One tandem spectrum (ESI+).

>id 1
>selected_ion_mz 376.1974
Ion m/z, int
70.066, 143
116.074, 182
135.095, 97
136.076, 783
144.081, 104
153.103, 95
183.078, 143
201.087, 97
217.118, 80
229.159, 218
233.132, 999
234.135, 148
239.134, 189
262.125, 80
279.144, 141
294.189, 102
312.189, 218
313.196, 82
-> Ion formula probably C17H30NO8+. The call may need more than this one scan. tR 1.9 min.

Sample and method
Organism: Pseudomonas aeruginosa
Instrument: microTOF LC
Study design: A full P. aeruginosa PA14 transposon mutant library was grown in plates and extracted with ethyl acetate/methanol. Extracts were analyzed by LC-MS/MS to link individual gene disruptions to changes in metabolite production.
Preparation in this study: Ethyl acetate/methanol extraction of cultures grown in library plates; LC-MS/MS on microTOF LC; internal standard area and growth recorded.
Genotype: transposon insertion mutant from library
Strain: PA14
Extract: ethyl acetate/methanol
Dataset: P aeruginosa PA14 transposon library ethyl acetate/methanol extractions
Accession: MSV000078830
